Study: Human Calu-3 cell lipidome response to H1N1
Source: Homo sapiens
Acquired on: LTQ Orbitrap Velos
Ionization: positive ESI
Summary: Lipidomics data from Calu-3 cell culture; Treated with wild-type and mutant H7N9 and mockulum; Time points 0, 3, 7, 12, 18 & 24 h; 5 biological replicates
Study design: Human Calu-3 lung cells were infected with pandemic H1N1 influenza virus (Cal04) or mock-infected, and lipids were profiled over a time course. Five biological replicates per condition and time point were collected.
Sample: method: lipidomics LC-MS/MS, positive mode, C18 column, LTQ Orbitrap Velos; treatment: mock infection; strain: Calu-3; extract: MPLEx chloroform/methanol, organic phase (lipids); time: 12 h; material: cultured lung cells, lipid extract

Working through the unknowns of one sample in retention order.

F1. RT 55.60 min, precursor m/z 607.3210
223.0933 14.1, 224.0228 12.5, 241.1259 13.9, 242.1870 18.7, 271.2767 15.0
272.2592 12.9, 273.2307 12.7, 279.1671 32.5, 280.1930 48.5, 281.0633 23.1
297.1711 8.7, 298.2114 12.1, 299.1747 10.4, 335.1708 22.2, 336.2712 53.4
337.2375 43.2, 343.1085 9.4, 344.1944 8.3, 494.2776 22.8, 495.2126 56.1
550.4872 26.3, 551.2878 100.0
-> Ion formula probably C33H51O6P2+. The selected precursor is its M+2 isotope peak.

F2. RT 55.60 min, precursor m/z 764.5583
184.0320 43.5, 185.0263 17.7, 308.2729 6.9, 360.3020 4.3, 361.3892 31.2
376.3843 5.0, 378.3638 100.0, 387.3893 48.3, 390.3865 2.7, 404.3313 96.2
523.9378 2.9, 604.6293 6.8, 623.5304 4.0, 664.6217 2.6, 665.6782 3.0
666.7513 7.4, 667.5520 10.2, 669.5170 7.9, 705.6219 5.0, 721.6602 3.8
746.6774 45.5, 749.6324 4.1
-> Ion formula probably C44H79NO7P+.

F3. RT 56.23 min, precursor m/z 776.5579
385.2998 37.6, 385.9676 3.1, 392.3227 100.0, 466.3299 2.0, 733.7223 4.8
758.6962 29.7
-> Ion formula probably C45H79NO7P+.

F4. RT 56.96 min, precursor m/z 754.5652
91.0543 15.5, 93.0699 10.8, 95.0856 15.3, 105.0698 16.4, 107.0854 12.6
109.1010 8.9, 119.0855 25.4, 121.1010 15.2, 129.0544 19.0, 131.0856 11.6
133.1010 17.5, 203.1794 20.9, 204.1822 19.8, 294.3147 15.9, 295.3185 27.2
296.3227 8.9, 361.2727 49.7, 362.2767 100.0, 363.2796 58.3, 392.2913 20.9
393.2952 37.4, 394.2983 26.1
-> Fragments with one fitting formula: 133.1010 C10H13+, 131.0856 C10H11+, 121.1010 C9H13+, 119.0855 C9H11+, 109.1010 C8H13+, 107.0854 C8H11+, 105.0698 C8H9+, 95.0856 C7H11+, 93.0699 C7H9+, 91.0543 C7H7+.

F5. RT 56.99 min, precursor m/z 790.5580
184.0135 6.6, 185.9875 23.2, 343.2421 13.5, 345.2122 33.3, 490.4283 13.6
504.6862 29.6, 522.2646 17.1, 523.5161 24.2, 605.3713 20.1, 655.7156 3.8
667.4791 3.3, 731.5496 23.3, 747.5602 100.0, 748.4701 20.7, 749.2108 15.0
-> Composition C42H81NO10P+; not identified further. A better scan would help confirm this.

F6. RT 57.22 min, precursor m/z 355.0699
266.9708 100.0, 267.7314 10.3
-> Reads as inorganic or metal-containing ion.

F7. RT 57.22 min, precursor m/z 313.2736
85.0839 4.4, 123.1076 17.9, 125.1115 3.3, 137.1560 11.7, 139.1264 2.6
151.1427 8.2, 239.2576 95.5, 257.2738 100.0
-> Composition C19H37O3+; not identified further. A better scan would help confirm this.

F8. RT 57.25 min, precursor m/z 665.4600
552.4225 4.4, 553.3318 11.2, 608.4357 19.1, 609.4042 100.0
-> [M+H]+ of C42H63O4P; best candidate, uncertain: Tris(2,4-di-tert-butylphenyl)phosphate, CC(C)(C)c1ccc(OP(=O)(Oc2ccc(C(C)(C)C)cc2C(C)(C)C)Oc2ccc(C(C)(C)C)cc2C(C)(C)C)c(C(C)(C)C)c1. The selected precursor is its M+2 isotope peak.

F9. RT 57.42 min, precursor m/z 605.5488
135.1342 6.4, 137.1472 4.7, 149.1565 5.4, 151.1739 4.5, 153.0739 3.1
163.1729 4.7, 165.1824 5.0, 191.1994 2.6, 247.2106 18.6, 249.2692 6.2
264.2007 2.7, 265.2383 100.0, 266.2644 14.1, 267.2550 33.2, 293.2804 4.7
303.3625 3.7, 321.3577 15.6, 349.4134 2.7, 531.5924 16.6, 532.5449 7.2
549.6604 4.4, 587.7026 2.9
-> Composition C39H73O4+; not identified further. A better scan would help confirm this.

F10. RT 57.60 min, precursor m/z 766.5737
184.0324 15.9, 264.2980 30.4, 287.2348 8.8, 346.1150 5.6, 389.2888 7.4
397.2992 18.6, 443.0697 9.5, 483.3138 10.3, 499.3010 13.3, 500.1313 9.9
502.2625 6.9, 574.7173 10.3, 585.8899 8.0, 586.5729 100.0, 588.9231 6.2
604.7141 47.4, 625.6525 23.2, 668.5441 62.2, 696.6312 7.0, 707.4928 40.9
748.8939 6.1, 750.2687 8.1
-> Composition C44H81NO7P+; not identified further. A better scan would help confirm this.

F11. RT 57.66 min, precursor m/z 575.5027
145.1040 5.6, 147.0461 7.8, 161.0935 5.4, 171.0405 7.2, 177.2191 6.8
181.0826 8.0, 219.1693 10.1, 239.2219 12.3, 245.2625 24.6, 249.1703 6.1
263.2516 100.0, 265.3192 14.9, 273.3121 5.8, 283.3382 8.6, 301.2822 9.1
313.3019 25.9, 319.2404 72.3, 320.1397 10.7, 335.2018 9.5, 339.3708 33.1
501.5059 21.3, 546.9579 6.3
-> Composition C37H67O4+; not identified further. A better scan would help confirm this.

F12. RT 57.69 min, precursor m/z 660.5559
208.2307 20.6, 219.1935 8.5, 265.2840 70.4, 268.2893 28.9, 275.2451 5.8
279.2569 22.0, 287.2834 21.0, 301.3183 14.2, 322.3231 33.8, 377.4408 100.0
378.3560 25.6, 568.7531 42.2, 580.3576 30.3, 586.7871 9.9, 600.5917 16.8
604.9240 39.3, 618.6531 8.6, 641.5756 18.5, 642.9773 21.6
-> Composition C41H74NO5+; not identified further. A better scan would help confirm this.

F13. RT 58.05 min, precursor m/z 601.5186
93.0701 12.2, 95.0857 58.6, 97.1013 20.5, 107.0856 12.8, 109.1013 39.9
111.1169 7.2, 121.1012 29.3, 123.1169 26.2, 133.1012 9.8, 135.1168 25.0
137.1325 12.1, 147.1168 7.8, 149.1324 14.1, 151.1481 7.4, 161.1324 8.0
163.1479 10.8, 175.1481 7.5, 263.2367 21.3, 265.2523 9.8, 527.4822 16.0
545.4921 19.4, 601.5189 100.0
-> Likely formula C39H70O5 ([M+H-H2O]+, ion C39H69O4+).
Peak formulas, by exact mass: m/z 93.0701 C7H9+; m/z 95.0857 C7H11+; m/z 97.1013 C7H13+; m/z 107.0856 C8H11+; m/z 109.1013 C8H13+; m/z 111.1169 C8H15+; m/z 121.1012 C9H13+; m/z 123.1169 C9H15+; m/z 133.1012 C10H13+; m/z 135.1168 C10H15+; m/z 137.1325 C10H17+; m/z 147.1168 C11H15+; m/z 149.1324 C11H17+; m/z 151.1481 C11H19+; m/z 161.1324 C12H17+; m/z 163.1479 C12H19+; m/z 175.1481 C13H19+; m/z 263.2367 C18H31O+; m/z 265.2523 C18H33O+; m/z 527.4822 C36H63O2+ (C3H6O2 lost); m/z 545.4921 C36H65O3+ (C3H4O lost); m/z 601.5189 C39H69O4+ precursor

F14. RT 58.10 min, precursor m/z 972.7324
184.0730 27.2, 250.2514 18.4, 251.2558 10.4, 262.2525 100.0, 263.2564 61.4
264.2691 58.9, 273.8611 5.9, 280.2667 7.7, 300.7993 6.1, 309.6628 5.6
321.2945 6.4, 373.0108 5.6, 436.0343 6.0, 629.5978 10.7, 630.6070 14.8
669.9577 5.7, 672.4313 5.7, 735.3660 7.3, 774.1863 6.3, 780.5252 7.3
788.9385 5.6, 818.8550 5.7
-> Tentatively the lipid Hex2Cer 42:2;O2 (C54H101NO13, [M+H]+).
Peak formulas, by exact mass: m/z 184.0730 C9H12O4+•; m/z 262.2525 C18H32N+; m/z 264.2691 C18H34N+; m/z 672.4313 C35H62NO11+

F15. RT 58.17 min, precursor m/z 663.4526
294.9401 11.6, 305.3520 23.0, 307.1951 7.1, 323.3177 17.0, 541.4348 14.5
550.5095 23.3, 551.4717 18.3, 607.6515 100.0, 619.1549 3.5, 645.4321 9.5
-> Composition C42H64O4P+; not identified further. A better scan would help confirm this.

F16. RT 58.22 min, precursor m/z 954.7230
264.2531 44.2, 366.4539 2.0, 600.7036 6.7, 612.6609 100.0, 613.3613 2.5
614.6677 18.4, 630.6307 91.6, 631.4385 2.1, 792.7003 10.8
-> Composition C54H100NO12+; not identified further. A better scan would help confirm this.

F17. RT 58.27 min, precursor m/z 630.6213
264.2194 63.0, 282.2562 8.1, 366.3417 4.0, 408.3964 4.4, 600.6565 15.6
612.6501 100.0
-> Composition C42H80NO2+; not identified further. A better scan would help confirm this. Much of the strong signal is not assigned to this ion.

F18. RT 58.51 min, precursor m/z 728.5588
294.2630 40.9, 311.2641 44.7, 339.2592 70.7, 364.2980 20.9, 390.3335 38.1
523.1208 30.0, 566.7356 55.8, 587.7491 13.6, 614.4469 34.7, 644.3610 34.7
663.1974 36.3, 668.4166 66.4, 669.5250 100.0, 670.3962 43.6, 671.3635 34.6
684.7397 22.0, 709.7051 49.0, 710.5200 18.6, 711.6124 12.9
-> Probably PE O-36:3, C41H78NO7P, as [M+H]+.

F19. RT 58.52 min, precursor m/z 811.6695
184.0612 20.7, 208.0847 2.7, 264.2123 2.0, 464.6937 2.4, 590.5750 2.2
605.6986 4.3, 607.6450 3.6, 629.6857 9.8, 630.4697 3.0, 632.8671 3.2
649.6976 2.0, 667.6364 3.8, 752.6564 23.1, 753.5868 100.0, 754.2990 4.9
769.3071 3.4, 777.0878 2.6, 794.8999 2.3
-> Probably SM 42:3;O2, C47H91N2O6P, as [M+H]+. A better scan would help confirm this.
Peak formulas, by exact mass: m/z 605.6986 C43H89+; m/z 753.5868 C43H82N2O6P+ (C4H10 lost)

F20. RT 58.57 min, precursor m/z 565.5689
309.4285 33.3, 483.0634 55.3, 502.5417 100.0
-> Composition C36H73N2O2+; not identified further. A better scan would help confirm this.

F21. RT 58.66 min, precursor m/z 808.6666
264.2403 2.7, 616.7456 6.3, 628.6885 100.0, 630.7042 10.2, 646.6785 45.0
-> Composition C48H90NO8+; not identified further. A better scan would help confirm this.

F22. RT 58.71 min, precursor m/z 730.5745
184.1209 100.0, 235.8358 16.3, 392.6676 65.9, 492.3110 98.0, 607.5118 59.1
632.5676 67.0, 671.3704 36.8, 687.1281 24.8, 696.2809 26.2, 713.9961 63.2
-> Composition C41H81NO7P+; not identified further. A better scan would help confirm this.
